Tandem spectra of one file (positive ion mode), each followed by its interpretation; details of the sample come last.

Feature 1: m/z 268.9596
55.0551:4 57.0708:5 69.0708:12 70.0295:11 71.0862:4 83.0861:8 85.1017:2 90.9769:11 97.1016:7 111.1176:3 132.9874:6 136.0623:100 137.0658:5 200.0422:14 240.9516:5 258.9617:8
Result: No annotation. Retention time: 63 s. Energy setting: 30.

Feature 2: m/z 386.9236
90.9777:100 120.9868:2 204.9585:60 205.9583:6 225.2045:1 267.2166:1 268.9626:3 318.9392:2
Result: Reads as inorganic or metal-containing ion. Retention time: 63 s. Energy setting: 30.

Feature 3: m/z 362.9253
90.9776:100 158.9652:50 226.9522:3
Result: Likely salt cluster ion: C5H5O10Na6+. Retention time: 63 s. Energy setting: 30.

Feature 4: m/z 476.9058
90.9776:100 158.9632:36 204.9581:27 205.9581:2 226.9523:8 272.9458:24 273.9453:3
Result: Reads as inorganic or metal-containing ion. Retention time: 63 s. Energy setting: 30.

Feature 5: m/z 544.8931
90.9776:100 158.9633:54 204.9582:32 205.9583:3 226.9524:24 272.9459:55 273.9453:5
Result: Reads as inorganic or metal-containing ion. Retention time: 63 s. Energy setting: 30.

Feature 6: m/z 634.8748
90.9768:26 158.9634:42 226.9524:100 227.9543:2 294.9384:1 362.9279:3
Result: Reads as inorganic or metal-containing ion. Retention time: 64 s. Energy setting: 30.

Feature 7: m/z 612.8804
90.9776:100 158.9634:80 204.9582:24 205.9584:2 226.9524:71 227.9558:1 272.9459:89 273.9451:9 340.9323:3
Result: Reads as inorganic or metal-containing ion. Retention time: 64 s. Energy setting: 30.

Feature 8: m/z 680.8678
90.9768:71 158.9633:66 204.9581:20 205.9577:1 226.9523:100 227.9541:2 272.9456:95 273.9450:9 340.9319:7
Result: Reads as inorganic or metal-containing ion. Retention time: 64 s. Energy setting: 30.

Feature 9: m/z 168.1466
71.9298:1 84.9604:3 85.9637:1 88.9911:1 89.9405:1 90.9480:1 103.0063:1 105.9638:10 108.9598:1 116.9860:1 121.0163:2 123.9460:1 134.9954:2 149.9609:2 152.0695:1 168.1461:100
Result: The ion is C7H19N3Na+. Another ion of the same compound would help confirm this. Retention time: 65 s. Energy setting: 30.

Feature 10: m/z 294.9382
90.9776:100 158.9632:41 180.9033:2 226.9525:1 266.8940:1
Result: Reads as inorganic or metal-containing ion. Retention time: 65 s. Energy setting: 30.

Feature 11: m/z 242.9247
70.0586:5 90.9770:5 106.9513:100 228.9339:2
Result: Reads as inorganic or metal-containing ion. Retention time: 65 s. Energy setting: 30.

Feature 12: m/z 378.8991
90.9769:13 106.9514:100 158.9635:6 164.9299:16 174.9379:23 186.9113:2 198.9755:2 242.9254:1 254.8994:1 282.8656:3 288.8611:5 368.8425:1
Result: Reads as inorganic or metal-containing ion. Retention time: 65 s. Energy setting: 30.

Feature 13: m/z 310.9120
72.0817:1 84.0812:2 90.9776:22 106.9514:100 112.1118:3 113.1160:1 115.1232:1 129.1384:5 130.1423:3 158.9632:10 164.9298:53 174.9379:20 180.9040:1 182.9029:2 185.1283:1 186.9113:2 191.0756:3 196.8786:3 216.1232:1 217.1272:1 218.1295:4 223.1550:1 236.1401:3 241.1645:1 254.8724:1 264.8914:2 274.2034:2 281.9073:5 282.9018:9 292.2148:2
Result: Reads as inorganic or metal-containing ion. Retention time: 66 s. Energy setting: 30.

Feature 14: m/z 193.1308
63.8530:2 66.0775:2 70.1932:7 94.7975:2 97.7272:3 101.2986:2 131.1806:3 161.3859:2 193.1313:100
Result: The ion is C9H18N2NaO+. Another ion of the same compound would help confirm this. Retention time: 66 s. Energy setting: 30.

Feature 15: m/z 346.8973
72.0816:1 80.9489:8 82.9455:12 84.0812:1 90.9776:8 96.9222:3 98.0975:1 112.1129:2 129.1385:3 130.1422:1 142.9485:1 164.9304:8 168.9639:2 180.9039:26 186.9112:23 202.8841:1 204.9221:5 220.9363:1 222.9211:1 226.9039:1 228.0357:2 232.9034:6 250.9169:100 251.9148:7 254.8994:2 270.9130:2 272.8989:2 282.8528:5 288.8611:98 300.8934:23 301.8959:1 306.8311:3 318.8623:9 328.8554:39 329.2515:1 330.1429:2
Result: Reads as inorganic or metal-containing ion. Retention time: 66 s. Energy setting: 30.

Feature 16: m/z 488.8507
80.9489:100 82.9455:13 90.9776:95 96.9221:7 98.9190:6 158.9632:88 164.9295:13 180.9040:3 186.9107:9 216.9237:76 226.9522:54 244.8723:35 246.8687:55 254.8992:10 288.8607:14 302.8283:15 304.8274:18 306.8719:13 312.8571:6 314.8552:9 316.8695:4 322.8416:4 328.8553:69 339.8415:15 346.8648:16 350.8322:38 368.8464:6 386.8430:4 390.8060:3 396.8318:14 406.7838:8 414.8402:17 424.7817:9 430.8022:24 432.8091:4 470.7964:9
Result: Reads as inorganic or metal-containing ion. Retention time: 67 s. Energy setting: 30.

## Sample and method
Species: Homo sapiens
MS platform: Agilent 6545 QTOF
Run details: genotype: control (empty vector); extract: 80% methanol; strain: MDA-MB-231; material: breast cancer cells; chromatography: Reversed phase; Agilent InfityLab Poroshell 120 SB-C18 (100 x 2.1mm, 2.7um)
Data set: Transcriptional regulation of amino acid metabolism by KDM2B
